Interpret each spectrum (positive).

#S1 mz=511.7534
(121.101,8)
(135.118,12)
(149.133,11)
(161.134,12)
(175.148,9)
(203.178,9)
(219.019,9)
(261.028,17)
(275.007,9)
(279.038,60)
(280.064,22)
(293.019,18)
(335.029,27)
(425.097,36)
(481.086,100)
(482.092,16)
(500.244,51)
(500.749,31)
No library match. No confident formula. Low-mass fragments fit 149.133 C11H17+, 121.101 C9H13+. RT = 347 s

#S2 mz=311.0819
(92.049,14) C6H6N+ from *c1ccc(N)cc1
(108.044,32) C6H6NO+
(154.060,10) C6H8N3O2+ from *Nc1cc(OC)nc(OC)n1
(155.068,7)
(156.011,43) C6H6NO2S+ from *S(=O)(=O)c1ccc(N)cc1
(156.077,100) C6H10N3O2+ from *Nc1cc(OC)nc(OC)n1
(157.079,7)
(173.058,7)
(218.023,9) C6H8N3O4S+ from *S(=O)(=O)Nc1cc(OC)nc(OC)n1
(245.103,11) C12H13N4O2+ (loss of H2O2S)
(311.082,22) precursor
[M+H]+ of C12H14N4O4S, probably Sulfadimethoxine, COc1cc(NS(=O)(=O)c2ccc(N)cc2)nc(OC)n1. Class: Benzene and substituted derivatives. RT = 262 s.
Chance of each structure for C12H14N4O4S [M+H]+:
Sulfadimethoxine, COc1cc(NS(=O)(=O)c2ccc(N)cc2)nc(OC)n1 (79%)
sulphamoprine, COc1cc(OC)nc(NS(=O)(=O)c2ccc(N)cc2)n1 (9%)
Sulfadoxine, COc1ncnc(NS(=O)(=O)c2ccc(N)cc2)c1OC (5%)
other (7%)

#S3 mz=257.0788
(105.070,11) C8H9+
(133.064,100) C9H9O+
(134.068,10)
[M+Na]+ of C13H14O4; best candidate, uncertain: 1'-Acetoxychavicol acetate, C=CC(OC(C)=O)c1ccc(OC(C)=O)cc1. RT = 340 s.
Chance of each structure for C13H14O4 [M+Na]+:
1'-Acetoxychavicol acetate, C=CC(OC(C)=O)c1ccc(OC(C)=O)cc1 (62%)
4-hydroxy cinnamyl alcohol diacetate, CC(=O)OCC=Cc1ccc(OC(C)=O)cc1 (5%)
other (33%)

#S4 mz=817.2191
(127.039,4) C6H7O3+
(177.055,100) C10H9O3+
(178.058,11)
(317.066,57) C16H13O7+
(318.070,11)
(321.097,13) C16H17O7+
(339.108,29) C16H19O8+
(340.110,5)
[M+H]+ of C38H40O20; a weak lead is COc1cc(C=CC(=O)OCC2OC(OC3C(Oc4c(-c5ccc(O)c(OC)c5)oc5cc(O)cc(O)c5c4=O)OC(CO)C(O)C3O)C(O)C(O)C2O)ccc1O or something close to it. Class: Flavonoids. RT = 252 s.
Chance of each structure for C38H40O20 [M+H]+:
COc1cc(C=CC(=O)OCC2OC(OC3C(Oc4c(-c5ccc(O)c(OC)c5)oc5cc(O)cc(O)c5c4=O)OC(CO)C(O)C3O)C(O)C(O)C2O)ccc1O (17%)
COc1cc(C=CC(=O)OCC2OC(Oc3c(-c4ccc(O)c(OC)c4)oc4cc(O)cc(O)c4c3=O)C(OC3OC(CO)C(O)C(O)C3O)C(O)C2O)ccc1O (in silico) (3%)
COc1cc(C=CC(=O)OCC2OC(Oc3c(-c4ccc(O)c(OC)c4)oc4cc(OC5OC(CO)C(O)C(O)C5O)cc(O)c4c3=O)C(O)C(O)C2O)ccc1O (in silico) (3%)
other (77%)

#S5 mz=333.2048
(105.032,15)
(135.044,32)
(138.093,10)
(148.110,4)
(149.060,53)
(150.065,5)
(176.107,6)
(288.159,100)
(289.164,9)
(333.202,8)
Ion formula probably C18H30NaO4+. A better scan would help confirm this. Some main peaks are unassigned, so the spectrum may be mixed. RT = 356 s

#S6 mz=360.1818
(127.038,6)
(191.094,12) C11H13NO2+•
(192.101,5)
(206.154,5) C13H20NO+
(234.149,100) C14H20NO2+
(235.151,18)
The ion is C20H26NO5+. A better scan would help confirm this. RT = 329 s

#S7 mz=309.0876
(205.077,5) C14H9N2+
(206.084,19) C14H10N2+•
(207.091,9) C14H11N2+
(234.080,4)
(235.087,9) C15H11N2O+ (loss of C2H2O3)
(263.082,100) C16H11N2O2+ (loss of CH2O2)
(264.085,18)
(281.092,10) C16H13N2O3+ (loss of CO)
(309.088,5) precursor
[M+H]+ of C17H12N2O4, probably Flazin, O=C(O)c1cc2c([nH]c3ccccc32)c(-c2ccc(CO)o2)n1. Class: Harmala alkaloids. RT = 274 s.
Chance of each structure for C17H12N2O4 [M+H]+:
Flazin, O=C(O)c1cc2c([nH]c3ccccc32)c(-c2ccc(CO)o2)n1 (81%)
other (19%)

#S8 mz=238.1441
(109.065,9) C7H9O+
(119.083,6)
(136.112,25) C9H14N+
(137.094,4)
(148.075,16) C9H10NO+ (loss of C4H10O2)
(150.128,6) C10H16N+ (loss of C3H4O3)
(178.123,100) C11H16NO+ (loss of C2H4O2)
(179.128,12)
(238.144,11) precursor
C13H20NO3+; most likely C13H19NO3 as [M+H]+. No structure assigned. RT = 330 s

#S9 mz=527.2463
(135.080,9) C9H11O+
(163.075,9) C10H11O2+
(173.133,13)
(187.111,33) C13H15O+
(189.090,14)
(201.127,33) C14H17O+
(205.124,22)
(219.137,11)
(229.122,65) C15H17O2+
(230.126,9)
(247.133,100) C15H19O3+
(248.137,10)
(261.162,22)
(279.195,9) C17H27O3+
(287.040,22) C11H11O9+
(289.053,57) C9H14NaO9+
(483.256,13) C23H40NaO9+ (loss of CO2)
(527.246,48) precursor
C24H40NaO11+; most likely C24H40O11 as [M+Na]+. No structure assigned. A better scan would help confirm this. RT = 267 s

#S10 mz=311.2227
(103.054,18) C8H7+
(131.048,100) C9H7O+
(135.045,6)
(138.091,19)
(161.059,28) C10H9O2+
(201.090,4)
The ion is C18H31O4+. A better scan would help confirm this. RT = 389 s

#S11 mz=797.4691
(141.018,54) C6H5O4+
(145.047,10)
(159.029,18) C6H7O5+
(163.058,11)
(177.039,10) C6H9O6+
(177.165,11)
(203.179,21) C15H23+
(215.179,12) C16H23+
(217.197,16)
(221.191,15)
(233.190,13) C16H25O+
(247.208,10)
(405.350,12) C30H45+
(423.363,100) C30H47O+
(424.367,37)
(441.373,73) C30H49O2+
(442.374,26)
(599.391,12)
[M+H]+ of C42H68O14; a weak lead is Soyasaponin III, CC1(C)CC(O)C2(C)CCC3(C)C(=CCC4C5(C)CCC(OC6OC(C(=O)O)C(O)C(O)C6OC6OC(CO)C(O)C(O)C6O)C(C)(CO)C5CCC43C)C2C1 or something close to it. Class: Prenol lipids. RT = 355 s.
Chance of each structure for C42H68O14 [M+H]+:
Soyasaponin III, CC1(C)CC(O)C2(C)CCC3(C)C(=CCC4C5(C)CCC(OC6OC(C(=O)O)C(O)C(O)C6OC6OC(CO)C(O)C(O)C6O)C(C)(CO)C5CCC43C)C2C1 (68%)
CC1(C)CC2C3=CCC4C5(C)CCC(OC6OC(C(=O)O)C(O)C(O)C6OC6OC(CO)C(O)C(O)C6O)C(C)(CO)C5CCC4(C)C3(C)CCC2(C)CC1O (7%)
other (25%)

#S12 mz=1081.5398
(127.039,9) C6H7O3+
(145.049,22) C6H9O4+
(163.060,24) C6H11O5+
(253.193,5)
(271.204,32)
(272.208,7)
(283.242,5) C21H31+
(289.217,17) C19H29O2+
(325.116,14)
(397.309,8) C27H41O2+
(398.316,5)
(415.322,11)
(433.279,8) C22H41O8+
(433.332,100) C27H45O4+
(434.336,35)
(435.338,10)
(595.384,70) C33H55O9+
(596.390,22)
[M+H-H2O]+ of C51H86O25; a weak lead is CC(CCC1(O)OC2CC3C4CCC5CC(OC6OC(CO)C(OC7OC(CO)C(O)C(O)C7OC7OC(CO)C(O)C(O)C7O)C(O)C6O)C(O)CC5(C)C4CCC3(C)C2C1C)COC1OC(CO)C(O)C(O)C1O or something close to it. Class: Steroids and steroid derivatives. RT = 351 s

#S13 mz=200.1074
(106.065,15) C7H8N+ (loss of C6H6O)
(107.072,11)
(108.044,13) C6H6NO+ (loss of C7H8)
(109.052,100) C6H7NO+•
(110.055,8)
(185.085,8)
(200.107,29) precursor
[M+H]+ of C13H13NO; a weak lead is 3-(4-methylanilino)phenol, Cc1ccc(Nc2cccc(O)c2)cc1 or something close to it. Class: Benzene and substituted derivatives. RT = 337 s

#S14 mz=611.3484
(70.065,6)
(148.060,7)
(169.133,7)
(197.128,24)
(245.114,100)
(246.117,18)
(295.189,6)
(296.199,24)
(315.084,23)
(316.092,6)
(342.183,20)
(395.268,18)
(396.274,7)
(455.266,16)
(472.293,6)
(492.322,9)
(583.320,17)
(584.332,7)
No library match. No confident formula. Low-mass fragments fit 169.133 C9H17N2O+, 70.065 C4H8N+. RT = 280 s

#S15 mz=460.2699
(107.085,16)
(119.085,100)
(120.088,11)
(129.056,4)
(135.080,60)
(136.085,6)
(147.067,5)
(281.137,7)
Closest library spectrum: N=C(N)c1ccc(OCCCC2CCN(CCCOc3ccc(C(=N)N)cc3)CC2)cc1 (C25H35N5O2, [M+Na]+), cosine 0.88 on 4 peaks; too weak to name it. No confident formula. Low-mass fragments fit 135.080 C9H11O+, 119.085 C9H11+. RT = 378 s

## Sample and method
Source given for the study: food metagenome
Acquired on: maXis
Preparation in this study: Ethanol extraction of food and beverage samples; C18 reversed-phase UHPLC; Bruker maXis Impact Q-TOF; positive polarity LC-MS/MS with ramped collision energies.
Material: food and beverage
Method: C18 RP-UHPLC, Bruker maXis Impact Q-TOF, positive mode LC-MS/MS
Extract: ethanol
Study: Global Foodomics dataset 3500
MassIVE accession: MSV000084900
